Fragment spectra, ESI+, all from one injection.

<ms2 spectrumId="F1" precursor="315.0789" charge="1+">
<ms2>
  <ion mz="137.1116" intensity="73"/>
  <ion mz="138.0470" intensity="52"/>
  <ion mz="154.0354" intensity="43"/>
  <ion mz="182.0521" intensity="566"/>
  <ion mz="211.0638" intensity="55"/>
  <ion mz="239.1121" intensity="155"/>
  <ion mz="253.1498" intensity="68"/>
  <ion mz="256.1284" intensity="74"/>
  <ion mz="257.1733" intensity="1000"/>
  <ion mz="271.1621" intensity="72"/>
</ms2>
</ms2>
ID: Best ion formula, uncertain: C10H16N2NaO8+. This scan alone may not settle the call. Some main peaks are unassigned, so the spectrum may be mixed. RT 2.5 min.

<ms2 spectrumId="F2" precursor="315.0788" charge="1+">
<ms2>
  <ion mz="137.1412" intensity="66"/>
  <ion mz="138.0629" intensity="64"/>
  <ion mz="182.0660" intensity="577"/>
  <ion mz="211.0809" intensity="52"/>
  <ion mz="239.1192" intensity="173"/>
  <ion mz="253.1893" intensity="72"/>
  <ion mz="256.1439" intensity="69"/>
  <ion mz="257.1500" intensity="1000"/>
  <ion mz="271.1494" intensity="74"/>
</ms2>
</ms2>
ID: Best ion formula, uncertain: C10H16N2NaO8+. This scan alone may not settle the call. Some main peaks are unassigned, so the spectrum may be mixed. RT 2.5 min.

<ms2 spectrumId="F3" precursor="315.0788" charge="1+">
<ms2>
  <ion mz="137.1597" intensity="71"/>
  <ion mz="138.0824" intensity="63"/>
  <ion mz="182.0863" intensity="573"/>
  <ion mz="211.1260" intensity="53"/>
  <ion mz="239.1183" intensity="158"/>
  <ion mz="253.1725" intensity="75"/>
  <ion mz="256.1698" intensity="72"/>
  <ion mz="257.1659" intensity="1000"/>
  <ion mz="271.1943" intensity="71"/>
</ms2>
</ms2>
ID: Best ion formula, uncertain: C10H16N2NaO8+. This scan alone may not settle the call. Some main peaks are unassigned, so the spectrum may be mixed. RT 2.5 min.

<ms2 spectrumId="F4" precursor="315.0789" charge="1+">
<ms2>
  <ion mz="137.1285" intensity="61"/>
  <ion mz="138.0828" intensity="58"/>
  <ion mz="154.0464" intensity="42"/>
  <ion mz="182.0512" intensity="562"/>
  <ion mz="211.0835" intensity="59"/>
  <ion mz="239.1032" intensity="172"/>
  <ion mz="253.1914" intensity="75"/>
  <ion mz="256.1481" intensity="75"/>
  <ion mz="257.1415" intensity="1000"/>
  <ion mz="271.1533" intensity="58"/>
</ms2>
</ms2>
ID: Best ion formula, uncertain: C10H16N2NaO8+. This scan alone may not settle the call. Some main peaks are unassigned, so the spectrum may be mixed. RT 2.5 min.

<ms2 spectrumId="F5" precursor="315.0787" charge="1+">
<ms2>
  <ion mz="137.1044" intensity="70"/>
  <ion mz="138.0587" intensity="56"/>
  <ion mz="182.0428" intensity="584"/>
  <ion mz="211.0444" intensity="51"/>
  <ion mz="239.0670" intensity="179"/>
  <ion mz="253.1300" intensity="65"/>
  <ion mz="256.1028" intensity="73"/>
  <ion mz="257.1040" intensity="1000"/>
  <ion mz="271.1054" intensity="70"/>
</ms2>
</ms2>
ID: Best ion formula, uncertain: C10H16N2NaO8+. This scan alone may not settle the call. Some main peaks are unassigned, so the spectrum may be mixed. RT 2.5 min.

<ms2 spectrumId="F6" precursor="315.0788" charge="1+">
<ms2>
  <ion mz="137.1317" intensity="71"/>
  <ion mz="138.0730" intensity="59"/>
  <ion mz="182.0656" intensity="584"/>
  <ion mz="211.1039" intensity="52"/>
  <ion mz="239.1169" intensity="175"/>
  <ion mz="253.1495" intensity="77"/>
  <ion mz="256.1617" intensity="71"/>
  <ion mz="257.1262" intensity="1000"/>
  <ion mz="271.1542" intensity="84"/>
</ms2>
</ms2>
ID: Best ion formula, uncertain: C10H16N2NaO8+. This scan alone may not settle the call. Some main peaks are unassigned, so the spectrum may be mixed. RT 2.6 min.

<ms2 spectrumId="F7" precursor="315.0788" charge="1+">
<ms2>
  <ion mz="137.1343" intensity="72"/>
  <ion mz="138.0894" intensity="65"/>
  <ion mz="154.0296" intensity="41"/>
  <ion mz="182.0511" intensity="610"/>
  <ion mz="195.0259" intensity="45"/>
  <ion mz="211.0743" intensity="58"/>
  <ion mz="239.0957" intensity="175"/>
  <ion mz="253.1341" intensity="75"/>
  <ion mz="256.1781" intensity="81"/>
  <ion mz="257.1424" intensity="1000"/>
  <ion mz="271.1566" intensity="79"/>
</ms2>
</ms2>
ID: Best ion formula, uncertain: C10H16N2NaO8+. This scan alone may not settle the call. Some main peaks are unassigned, so the spectrum may be mixed. RT 2.6 min.

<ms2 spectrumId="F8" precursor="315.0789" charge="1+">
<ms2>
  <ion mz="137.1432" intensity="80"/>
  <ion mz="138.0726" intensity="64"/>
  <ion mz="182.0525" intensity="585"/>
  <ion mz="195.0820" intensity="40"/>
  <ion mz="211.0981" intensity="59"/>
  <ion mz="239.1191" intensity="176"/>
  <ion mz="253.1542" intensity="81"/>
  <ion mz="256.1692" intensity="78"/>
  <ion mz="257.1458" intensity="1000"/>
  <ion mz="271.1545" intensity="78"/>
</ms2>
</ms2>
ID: Best ion formula, uncertain: C10H16N2NaO8+. This scan alone may not settle the call. Some main peaks are unassigned, so the spectrum may be mixed. RT 2.6 min.

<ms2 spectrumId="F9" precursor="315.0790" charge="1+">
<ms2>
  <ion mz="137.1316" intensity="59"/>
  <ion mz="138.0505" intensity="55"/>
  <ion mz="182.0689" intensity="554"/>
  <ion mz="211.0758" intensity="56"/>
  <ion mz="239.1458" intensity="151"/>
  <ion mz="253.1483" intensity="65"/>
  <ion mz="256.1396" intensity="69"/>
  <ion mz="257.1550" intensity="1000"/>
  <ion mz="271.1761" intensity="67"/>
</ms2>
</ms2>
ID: Best ion formula, uncertain: C10H16N2NaO8+. This scan alone may not settle the call. Some main peaks are unassigned, so the spectrum may be mixed. RT 2.6 min.

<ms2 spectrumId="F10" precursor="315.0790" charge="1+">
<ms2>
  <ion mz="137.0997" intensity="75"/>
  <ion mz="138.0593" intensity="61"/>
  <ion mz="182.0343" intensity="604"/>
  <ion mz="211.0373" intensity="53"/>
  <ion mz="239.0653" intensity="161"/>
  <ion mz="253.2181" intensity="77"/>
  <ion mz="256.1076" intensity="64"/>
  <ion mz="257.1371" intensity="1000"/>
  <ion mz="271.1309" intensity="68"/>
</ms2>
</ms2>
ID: Best ion formula, uncertain: C10H16N2NaO8+. This scan alone may not settle the call. Some main peaks are unassigned, so the spectrum may be mixed. RT 2.6 min.

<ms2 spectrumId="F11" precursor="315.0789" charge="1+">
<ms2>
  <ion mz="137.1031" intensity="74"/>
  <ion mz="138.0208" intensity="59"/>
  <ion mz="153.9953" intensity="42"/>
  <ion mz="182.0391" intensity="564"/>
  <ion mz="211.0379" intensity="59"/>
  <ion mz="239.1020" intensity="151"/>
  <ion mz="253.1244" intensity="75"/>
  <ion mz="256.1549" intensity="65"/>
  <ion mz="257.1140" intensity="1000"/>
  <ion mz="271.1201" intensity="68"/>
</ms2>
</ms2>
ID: Best ion formula, uncertain: C10H16N2NaO8+. This scan alone may not settle the call. Some main peaks are unassigned, so the spectrum may be mixed. RT 2.6 min.

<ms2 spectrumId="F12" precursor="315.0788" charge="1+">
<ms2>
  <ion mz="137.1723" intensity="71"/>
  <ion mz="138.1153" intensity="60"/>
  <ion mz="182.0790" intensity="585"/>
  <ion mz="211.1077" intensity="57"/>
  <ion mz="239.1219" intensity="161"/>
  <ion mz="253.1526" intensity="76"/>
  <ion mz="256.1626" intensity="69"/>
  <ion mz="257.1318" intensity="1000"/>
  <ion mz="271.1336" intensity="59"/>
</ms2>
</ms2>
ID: Best ion formula, uncertain: C10H16N2NaO8+. This scan alone may not settle the call. Some main peaks are unassigned, so the spectrum may be mixed. RT 2.6 min.

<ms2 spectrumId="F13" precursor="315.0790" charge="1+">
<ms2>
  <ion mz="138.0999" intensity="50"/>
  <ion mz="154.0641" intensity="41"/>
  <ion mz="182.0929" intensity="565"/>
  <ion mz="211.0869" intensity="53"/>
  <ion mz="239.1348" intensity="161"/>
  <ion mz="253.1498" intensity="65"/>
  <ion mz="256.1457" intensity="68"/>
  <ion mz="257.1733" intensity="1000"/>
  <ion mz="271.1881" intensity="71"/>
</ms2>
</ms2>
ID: Best ion formula, uncertain: C10H16N2NaO8+. This scan alone may not settle the call. Some main peaks are unassigned, so the spectrum may be mixed. RT 2.7 min.

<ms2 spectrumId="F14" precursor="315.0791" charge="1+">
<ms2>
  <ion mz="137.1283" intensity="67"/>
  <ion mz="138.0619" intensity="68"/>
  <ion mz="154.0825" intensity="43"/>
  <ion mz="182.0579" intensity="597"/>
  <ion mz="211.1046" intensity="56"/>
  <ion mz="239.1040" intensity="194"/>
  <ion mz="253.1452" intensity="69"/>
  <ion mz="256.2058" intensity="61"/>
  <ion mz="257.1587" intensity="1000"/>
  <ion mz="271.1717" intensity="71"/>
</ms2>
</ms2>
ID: Ion formula C10H16N2NaO8+; adduct and structure open. This scan alone may not settle the call. Some main peaks are unassigned, so the spectrum may be mixed. RT 2.7 min.

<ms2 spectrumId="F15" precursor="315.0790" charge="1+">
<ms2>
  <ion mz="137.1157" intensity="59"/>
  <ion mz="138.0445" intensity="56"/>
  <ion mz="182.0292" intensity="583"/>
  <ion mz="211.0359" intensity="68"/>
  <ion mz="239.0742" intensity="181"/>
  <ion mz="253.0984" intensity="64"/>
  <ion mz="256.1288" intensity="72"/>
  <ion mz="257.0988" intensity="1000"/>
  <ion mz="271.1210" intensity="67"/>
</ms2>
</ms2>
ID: Ion formula C10H16N2NaO8+; adduct and structure open. This scan alone may not settle the call. Some main peaks are unassigned, so the spectrum may be mixed. RT 2.7 min.

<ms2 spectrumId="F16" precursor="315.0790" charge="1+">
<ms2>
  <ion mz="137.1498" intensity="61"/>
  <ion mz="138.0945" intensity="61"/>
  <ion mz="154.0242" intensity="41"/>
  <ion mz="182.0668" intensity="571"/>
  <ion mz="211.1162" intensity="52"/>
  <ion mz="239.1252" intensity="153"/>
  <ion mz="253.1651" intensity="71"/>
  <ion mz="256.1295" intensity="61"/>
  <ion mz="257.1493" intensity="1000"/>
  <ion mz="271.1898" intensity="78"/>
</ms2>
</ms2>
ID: Best ion formula, uncertain: C10H16N2NaO8+. This scan alone may not settle the call. Some main peaks are unassigned, so the spectrum may be mixed. RT 2.7 min.

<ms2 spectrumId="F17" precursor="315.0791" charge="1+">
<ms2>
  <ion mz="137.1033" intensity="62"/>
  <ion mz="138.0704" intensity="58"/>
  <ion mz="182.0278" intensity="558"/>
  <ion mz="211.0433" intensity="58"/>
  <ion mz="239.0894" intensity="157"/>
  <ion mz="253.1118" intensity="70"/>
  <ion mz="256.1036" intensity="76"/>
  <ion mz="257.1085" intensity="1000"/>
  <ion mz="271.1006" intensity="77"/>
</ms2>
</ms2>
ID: Best ion formula, uncertain: C10H16N2NaO8+. This scan alone may not settle the call. Some main peaks are unassigned, so the spectrum may be mixed. RT 2.7 min.

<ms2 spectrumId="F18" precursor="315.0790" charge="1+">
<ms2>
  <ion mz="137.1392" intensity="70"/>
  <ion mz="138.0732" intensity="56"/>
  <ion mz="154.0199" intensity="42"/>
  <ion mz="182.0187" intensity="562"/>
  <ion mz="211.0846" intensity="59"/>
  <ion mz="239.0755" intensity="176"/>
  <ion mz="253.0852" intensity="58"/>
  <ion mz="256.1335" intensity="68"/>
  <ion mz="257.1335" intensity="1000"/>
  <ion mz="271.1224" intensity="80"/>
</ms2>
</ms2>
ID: Best ion formula, uncertain: C10H16N2NaO8+. This scan alone may not settle the call. Some main peaks are unassigned, so the spectrum may be mixed. RT 2.7 min.

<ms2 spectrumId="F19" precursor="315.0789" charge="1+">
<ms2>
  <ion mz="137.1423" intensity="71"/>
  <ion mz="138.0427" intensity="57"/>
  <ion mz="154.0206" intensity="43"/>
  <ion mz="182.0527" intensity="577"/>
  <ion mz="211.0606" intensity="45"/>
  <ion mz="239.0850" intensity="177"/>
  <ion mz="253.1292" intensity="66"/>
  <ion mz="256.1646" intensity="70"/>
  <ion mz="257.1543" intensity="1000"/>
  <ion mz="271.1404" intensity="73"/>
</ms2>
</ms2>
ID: Best ion formula, uncertain: C10H16N2NaO8+. This scan alone may not settle the call. Some main peaks are unassigned, so the spectrum may be mixed. RT 2.7 min.

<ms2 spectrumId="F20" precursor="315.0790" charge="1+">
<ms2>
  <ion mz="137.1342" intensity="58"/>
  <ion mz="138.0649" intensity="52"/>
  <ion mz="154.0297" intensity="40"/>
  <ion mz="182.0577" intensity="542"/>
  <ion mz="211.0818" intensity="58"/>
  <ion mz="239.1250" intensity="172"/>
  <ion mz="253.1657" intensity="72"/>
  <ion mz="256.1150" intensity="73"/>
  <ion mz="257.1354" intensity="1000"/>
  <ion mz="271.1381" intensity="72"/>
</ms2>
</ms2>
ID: Best ion formula, uncertain: C10H16N2NaO8+. This scan alone may not settle the call. Some main peaks are unassigned, so the spectrum may be mixed. RT 2.8 min.

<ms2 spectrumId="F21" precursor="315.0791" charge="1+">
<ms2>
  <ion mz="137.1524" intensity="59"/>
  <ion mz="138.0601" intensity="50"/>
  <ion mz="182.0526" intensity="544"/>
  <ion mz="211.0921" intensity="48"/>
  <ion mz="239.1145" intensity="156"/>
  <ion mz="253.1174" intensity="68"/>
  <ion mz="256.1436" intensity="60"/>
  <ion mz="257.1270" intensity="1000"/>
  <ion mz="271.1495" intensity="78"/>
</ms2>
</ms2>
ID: Ion formula C10H16N2NaO8+; adduct and structure open. This scan alone may not settle the call. Some main peaks are unassigned, so the spectrum may be mixed. RT 2.8 min.

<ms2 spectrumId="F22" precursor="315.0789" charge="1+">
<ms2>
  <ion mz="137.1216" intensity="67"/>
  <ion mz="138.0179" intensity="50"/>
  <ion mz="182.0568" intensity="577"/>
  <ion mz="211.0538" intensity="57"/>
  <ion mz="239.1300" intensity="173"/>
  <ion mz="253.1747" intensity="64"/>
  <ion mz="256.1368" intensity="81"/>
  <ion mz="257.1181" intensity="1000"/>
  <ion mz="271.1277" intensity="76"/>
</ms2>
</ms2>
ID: Ion formula C10H16N2NaO8+; adduct and structure open. This scan alone may not settle the call. Some main peaks are unassigned, so the spectrum may be mixed. RT 2.8 min.

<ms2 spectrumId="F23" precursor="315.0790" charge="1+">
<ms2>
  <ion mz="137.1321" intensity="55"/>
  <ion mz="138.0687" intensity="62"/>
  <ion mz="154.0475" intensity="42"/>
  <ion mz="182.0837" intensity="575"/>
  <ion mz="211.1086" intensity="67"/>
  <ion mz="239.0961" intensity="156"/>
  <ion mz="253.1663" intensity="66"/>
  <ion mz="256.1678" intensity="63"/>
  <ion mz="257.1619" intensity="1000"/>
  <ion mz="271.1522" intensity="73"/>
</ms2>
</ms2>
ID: Best ion formula, uncertain: C10H16N2NaO8+. This scan alone may not settle the call. Some main peaks are unassigned, so the spectrum may be mixed. RT 2.8 min.

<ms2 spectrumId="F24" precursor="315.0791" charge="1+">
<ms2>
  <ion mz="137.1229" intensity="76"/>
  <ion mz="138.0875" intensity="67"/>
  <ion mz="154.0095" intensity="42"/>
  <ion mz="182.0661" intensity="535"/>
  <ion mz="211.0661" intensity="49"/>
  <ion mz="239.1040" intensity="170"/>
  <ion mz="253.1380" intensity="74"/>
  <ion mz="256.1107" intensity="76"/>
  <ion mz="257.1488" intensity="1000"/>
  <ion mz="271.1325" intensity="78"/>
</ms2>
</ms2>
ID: Best ion formula, uncertain: C10H16N2NaO8+. This scan alone may not settle the call. Some main peaks are unassigned, so the spectrum may be mixed. RT 2.8 min.

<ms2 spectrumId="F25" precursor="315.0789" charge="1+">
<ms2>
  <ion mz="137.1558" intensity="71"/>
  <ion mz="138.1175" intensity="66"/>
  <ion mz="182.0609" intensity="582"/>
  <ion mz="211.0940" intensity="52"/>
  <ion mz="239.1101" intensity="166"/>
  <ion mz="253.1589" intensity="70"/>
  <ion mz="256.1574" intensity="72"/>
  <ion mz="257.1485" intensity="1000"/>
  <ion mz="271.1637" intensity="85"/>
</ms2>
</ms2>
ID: Best ion formula, uncertain: C10H16N2NaO8+. This scan alone may not settle the call. Some main peaks are unassigned, so the spectrum may be mixed. RT 2.8 min.

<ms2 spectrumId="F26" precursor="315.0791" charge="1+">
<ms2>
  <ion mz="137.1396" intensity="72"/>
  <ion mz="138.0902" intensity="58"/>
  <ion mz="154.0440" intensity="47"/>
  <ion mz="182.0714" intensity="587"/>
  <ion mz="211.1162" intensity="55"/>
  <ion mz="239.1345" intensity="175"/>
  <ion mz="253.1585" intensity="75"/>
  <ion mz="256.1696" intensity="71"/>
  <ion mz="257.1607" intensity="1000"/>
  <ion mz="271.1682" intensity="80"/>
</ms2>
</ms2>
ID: Best ion formula, uncertain: C10H16N2NaO8+. This scan alone may not settle the call. Some main peaks are unassigned, so the spectrum may be mixed. RT 2.8 min.

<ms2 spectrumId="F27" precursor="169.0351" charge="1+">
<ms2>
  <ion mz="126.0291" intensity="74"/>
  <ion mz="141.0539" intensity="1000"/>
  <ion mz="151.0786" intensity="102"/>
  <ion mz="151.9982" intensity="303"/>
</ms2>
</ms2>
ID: Best ion formula, uncertain: C5H5N4O3+. This scan alone may not settle the call. Some main peaks are unassigned, so the spectrum may be mixed. RT 2.9 min.

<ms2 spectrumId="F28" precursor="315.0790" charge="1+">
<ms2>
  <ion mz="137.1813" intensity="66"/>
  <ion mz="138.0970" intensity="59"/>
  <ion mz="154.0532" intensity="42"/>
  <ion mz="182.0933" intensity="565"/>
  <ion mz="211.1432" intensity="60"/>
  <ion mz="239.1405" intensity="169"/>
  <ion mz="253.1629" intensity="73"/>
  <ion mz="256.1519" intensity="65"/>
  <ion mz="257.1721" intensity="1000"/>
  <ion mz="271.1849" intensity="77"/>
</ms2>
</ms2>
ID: Best ion formula, uncertain: C10H16N2NaO8+. This scan alone may not settle the call. Some main peaks are unassigned, so the spectrum may be mixed. RT 2.9 min.

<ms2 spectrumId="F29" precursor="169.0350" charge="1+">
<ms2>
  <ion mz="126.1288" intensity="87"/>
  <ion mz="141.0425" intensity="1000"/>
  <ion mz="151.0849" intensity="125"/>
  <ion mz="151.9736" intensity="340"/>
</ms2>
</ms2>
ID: Best ion formula, uncertain: C5H5N4O3+. This scan alone may not settle the call. RT 2.9 min.

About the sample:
MS platform: LTQ Orbitrap Velos (Thermo Scientific)
This injection: run type: pooled QC
Title: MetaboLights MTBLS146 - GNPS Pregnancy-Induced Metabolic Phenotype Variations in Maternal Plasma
